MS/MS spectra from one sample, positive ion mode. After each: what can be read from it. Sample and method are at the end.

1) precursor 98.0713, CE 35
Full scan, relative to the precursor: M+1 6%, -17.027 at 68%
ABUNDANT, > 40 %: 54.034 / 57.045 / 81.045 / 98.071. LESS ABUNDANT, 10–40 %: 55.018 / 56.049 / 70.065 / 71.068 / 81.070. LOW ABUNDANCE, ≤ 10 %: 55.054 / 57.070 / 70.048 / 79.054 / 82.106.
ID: Neutral losses: NH3 to 81.045. Fragments with one fitting formula: 81.045 C4H5N2+, 70.065 C4H8N+, 57.045 C2H5N2+, 54.034 C3H4N+. Possible markers: 70.065 (proline immonium). Tentative formulas, best first: C4H8N3+, score 0.94. The first would be C4H7N3 as [M+H]+. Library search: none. Observed at 0.3 min.

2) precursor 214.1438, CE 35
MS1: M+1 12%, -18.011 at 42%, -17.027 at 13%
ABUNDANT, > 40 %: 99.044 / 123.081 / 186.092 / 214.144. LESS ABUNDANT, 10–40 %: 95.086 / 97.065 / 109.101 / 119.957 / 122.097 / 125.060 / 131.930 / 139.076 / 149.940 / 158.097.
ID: Neutral losses: C3H9NO2 to 123.081. The ion is C11H20NO3+. Estimated probability 0.98. Observed at 0.3 min.

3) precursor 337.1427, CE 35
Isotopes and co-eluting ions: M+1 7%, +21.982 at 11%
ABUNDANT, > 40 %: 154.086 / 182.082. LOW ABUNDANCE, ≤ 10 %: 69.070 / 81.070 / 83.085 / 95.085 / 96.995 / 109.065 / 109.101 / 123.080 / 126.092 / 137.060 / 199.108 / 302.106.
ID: Tentative composition C13H25N2O6S+. Estimated probability 0.74. Observed at 0.6 min.

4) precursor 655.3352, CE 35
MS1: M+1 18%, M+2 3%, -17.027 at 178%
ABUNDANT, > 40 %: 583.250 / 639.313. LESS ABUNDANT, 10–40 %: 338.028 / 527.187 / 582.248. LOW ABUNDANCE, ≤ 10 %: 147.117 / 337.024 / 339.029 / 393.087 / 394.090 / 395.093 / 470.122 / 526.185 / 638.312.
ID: Tentative composition C33H54NO8P2+. The selected precursor is its M+1 isotope peak. Observed at 0.8 min.

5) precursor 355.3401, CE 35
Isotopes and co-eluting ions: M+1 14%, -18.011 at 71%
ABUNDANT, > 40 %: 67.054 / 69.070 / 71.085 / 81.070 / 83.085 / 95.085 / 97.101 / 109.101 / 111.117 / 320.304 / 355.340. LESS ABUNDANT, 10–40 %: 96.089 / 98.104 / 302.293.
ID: Neutral losses: H2O + NH3 to 320.304. The ion is C22H44NO2+. The selected precursor is its M+1 isotope peak. Estimated probability 0.97. Observed at 0.9 min.

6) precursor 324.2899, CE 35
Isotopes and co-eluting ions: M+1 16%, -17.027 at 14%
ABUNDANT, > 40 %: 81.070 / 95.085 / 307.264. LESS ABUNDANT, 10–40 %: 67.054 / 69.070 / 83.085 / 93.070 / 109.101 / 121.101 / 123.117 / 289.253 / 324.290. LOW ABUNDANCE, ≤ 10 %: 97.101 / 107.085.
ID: Neutral losses: NH3 to 307.264, H2O + NH3 to 289.253. Fragments: 307.264 C20H35O2+, 123.117 C9H15+, 109.101 C8H13+, 95.085 C7H11+, 81.070 C6H9+, 67.054 C5H7+. Likely formula C20H34O2 ([M+NH4]+, ion C20H38NO2+). Estimated probability 0.85. Observed at 0.9 min.

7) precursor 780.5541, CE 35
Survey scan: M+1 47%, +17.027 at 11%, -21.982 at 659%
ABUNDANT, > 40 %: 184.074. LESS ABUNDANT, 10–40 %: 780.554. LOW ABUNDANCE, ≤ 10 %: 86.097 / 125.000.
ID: Tentative composition C42H80NNaO8P+. Another ion of the same compound would help confirm this. Estimated probability 0.81. Observed at 1.0 min.

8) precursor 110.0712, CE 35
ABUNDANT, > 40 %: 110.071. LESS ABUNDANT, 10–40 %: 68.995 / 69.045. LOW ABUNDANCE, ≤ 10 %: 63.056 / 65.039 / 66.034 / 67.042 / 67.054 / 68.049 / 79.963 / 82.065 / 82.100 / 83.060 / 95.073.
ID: Peaks explained: 83.060 C4H7N2+, 69.045 C3H5N2+, 68.049 C4H6N+, 66.034 C4H4N+. The ion is C5H8N3+. The spectrum may be mixed. Observed at 1.8 min.

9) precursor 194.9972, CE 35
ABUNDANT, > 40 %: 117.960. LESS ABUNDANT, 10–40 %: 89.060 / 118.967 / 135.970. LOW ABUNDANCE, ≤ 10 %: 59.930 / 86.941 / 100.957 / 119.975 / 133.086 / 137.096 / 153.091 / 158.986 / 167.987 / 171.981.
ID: Reads as inorganic or metal-containing ion. Estimated probability 0.80. The spectrum may be mixed. Observed at 1.9 min.

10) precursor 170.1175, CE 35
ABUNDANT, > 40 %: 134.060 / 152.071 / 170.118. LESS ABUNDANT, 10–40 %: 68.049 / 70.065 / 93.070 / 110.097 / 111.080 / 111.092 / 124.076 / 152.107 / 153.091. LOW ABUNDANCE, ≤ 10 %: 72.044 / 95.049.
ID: Fragment formulas: 152.107 C9H14NO+, 111.080 C7H11O+, 110.097 C7H12N+. Likely formula C9H15NO2 ([M+H]+, ion C9H16NO2+). The spectrum may be mixed. Observed at 2.3 min.

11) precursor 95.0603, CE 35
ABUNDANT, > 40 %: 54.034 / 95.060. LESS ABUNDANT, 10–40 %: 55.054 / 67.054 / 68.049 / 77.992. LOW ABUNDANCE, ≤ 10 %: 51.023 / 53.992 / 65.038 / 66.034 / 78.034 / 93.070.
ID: Fragments with one fitting formula: 78.034 C5H4N+, 68.049 C4H6N+, 67.054 C5H7+, 54.034 C3H4N+. Formula: undetermined. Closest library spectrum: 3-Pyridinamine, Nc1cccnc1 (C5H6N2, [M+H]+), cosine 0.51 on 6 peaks; too weak to name it. The spectrum may be mixed. Observed at 3.0 min.

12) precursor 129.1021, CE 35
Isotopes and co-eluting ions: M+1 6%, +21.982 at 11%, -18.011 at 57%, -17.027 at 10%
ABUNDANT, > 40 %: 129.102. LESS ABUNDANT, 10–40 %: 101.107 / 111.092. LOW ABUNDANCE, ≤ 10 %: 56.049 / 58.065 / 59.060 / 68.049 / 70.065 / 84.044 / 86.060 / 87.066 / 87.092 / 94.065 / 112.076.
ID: Neutral losses: NH3 to 112.076, H2O to 111.092, CO to 101.107, C2H2O to 87.092. Likely formula C6H12N2O ([M+H]+, ion C6H13N2O+). A better scan would help confirm this. Estimated probability 0.77. Observed at 3.2 min.
Chance of each structure for C6H12N2O [M+H]+: 3-(ethylhydrazinylidene)butan-2-one, CCNN=C(C)C(C)=O (31%) | other (69%)

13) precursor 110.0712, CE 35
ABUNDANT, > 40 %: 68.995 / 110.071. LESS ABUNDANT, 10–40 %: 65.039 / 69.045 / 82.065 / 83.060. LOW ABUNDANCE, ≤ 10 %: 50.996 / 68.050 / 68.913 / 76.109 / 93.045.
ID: Peaks explained: 83.060 C4H7N2+, 69.045 C3H5N2+. The ion is C5H8N3+. The spectrum may be mixed. Observed at 3.3 min.

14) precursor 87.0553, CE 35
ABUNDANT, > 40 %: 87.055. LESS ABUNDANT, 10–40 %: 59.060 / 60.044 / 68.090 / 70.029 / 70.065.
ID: Neutral losses: NH3 to 70.029, HCN to 60.044, CO to 59.060. Peaks explained: 70.029 C3H4NO+, 59.060 C2H7N2+. Likely formula C3H6N2O ([M+H]+, ion C3H7N2O+). Estimated probability 0.77. Observed at 3.6 min.
Chance of each structure for C3H6N2O [M+H]+: 2-Imidazolidinone, O=C1NCCN1 (33%) | 3-(methylamino)aziridin-2-one, CNC1NC1=O (7%) | 2-oxopropanimidamide, CC(=O)C(=N)N (6%) | other (54%)

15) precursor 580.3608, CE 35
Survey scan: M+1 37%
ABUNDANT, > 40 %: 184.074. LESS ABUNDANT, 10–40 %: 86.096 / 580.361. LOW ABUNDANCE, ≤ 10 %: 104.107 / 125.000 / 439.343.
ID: Peaks explained: 184.074 C5H15NO4P+, 125.000 C2H6O4P+, 86.096 C5H12N+. Likely formula C28H54NO9P ([M+H]+, ion C28H55NO9P+). Likely class: Glycerophospholipids. Estimated probability 0.92. Observed at 4.7 min.

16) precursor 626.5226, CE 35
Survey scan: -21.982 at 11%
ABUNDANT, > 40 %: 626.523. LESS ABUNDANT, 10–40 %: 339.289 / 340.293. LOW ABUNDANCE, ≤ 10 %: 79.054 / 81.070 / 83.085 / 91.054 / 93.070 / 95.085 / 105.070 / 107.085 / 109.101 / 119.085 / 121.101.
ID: The ion is C41H69O4+. Likely class: Glycerolipids. The selected precursor is its M+1 isotope peak. Estimated probability 0.96. Observed at 4.9 min.

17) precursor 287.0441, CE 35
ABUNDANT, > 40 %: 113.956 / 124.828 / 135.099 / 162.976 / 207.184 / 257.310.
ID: Tentative composition C10H13N4O2S2+. The selected precursor is its M+2 isotope peak. Observed at 5.3 min.

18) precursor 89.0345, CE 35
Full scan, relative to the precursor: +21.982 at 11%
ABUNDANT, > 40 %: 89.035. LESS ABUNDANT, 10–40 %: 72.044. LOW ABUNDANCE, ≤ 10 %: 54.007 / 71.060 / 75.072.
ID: Tentative composition C2H5N2O2+. Observed at 6.0 min.

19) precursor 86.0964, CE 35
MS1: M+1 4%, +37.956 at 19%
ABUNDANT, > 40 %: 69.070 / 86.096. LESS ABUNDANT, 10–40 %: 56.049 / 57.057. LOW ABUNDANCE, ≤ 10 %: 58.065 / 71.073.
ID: Neutral losses: NH3 to 69.070, C2H4 to 58.065. The ion is C5H12N+. A better scan would help confirm this. Estimated probability 0.93. Observed at 6.4 min.

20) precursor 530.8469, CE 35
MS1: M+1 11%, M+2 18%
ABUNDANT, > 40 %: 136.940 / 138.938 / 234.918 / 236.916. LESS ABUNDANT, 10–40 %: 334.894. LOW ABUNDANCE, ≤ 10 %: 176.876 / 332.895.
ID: Reads as inorganic or metal-containing ion. Estimated probability 0.80. Observed at 6.5 min.

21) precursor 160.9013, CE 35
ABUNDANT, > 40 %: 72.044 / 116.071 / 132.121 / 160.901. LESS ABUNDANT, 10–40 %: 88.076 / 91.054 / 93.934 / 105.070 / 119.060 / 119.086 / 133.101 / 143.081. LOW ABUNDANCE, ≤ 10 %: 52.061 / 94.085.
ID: Formula: undetermined. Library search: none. Observed at 6.7 min.

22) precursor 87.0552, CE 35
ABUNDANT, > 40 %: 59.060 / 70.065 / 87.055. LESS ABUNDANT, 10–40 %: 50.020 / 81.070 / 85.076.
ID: Neutral losses: CO to 59.060. The ion is C3H7N2O+. The spectrum may be mixed. Observed at 6.8 min.

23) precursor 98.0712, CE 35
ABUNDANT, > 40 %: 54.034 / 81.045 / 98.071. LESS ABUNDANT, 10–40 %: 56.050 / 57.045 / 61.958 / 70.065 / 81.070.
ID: Neutral losses: NH3 to 81.045. Tentative formulas, best first: C4H8N3+, score 0.97. The first would be C4H7N3 as [M+H]+. If C4H8N3+: fragment formulas: 81.045 C4H5N2+, 54.034 C3H4N+. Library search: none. The spectrum may be mixed. Observed at 6.9 min.

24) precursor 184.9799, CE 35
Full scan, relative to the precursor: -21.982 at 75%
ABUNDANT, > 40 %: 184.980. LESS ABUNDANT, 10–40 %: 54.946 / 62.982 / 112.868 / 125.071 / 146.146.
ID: Reads as inorganic or metal-containing ion. Estimated probability 0.65. Observed at 7.2 min.

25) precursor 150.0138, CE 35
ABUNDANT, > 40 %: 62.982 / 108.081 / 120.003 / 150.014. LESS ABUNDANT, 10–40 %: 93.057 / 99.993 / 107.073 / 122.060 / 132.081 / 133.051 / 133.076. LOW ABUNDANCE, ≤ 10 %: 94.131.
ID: Neutral losses: CH2O to 120.003. Formula: undetermined. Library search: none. Observed at 8.3 min.

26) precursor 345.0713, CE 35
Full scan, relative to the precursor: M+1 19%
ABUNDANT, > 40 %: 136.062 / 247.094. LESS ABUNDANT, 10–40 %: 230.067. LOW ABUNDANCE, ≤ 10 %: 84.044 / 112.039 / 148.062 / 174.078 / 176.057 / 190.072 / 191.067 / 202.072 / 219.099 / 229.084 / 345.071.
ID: Neutral losses: H3PO4 to 247.094. Fragments with one fitting formula: 174.078 C8H8N5+, 148.062 C6H6N5+, 136.062 C5H6N5+, 112.039 C5H6NO2+, 84.044 C4H6NO+. Possible markers: 136.062 (protonated adenine). Formula: undetermined. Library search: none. Observed at 8.6 min.

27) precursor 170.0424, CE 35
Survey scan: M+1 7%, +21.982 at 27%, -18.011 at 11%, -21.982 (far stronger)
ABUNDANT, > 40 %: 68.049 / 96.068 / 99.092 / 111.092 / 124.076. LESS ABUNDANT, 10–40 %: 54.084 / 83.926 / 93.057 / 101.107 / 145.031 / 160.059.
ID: The ion is C5H9NNaO4+. Another ion of the same compound would help confirm this. Some main peaks are unassigned, so the spectrum may be mixed. Observed at 8.8 min.

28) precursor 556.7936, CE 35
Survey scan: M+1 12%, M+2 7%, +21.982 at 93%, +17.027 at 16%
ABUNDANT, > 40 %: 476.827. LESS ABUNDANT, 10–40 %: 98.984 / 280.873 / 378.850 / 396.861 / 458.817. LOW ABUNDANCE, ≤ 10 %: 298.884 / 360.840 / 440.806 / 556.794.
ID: Reads as inorganic or metal-containing ion. Estimated probability 0.80. Observed at 8.8 min.

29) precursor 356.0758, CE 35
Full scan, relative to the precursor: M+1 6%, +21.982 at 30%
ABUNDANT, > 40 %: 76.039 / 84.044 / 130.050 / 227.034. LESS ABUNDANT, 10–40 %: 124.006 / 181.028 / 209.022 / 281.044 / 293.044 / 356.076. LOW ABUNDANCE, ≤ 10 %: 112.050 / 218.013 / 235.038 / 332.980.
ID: Neutral losses: C2H5NO2 to 281.044, C5H7NO3 to 227.034. Assigned ions: 227.034 C5H11N2O6S+, 181.028 C4H9N2O4S+, 130.050 C5H8NO3+, 124.006 C2H6NO3S+, 84.044 C4H6NO+, 76.039 C2H6NO2+. [M+H]+ of C10H17N3O9S; probably Glutathionesulfonic acid, NC(CCC(=O)NC(CS(=O)(=O)O)C(=O)NCC(=O)O)C(=O)O or a near isomer. Likely class: Carboxylic acids and derivatives. Estimated probability 0.73. Observed at 9.4 min.
Chance of each structure for C10H17N3O9S [M+H]+: Glutathionesulfonic acid, NC(CCC(=O)NC(CS(=O)(=O)O)C(=O)NCC(=O)O)C(=O)O (73%) | other (27%)

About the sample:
Organism or sample type: Homo sapiens
Instrument: Thermo Orbitrap Fusion Lumos Tribrid
Clinical group: leukemia
Material: pre-infusion CD19 CAR-T cells
Method: HILIC positive mode
This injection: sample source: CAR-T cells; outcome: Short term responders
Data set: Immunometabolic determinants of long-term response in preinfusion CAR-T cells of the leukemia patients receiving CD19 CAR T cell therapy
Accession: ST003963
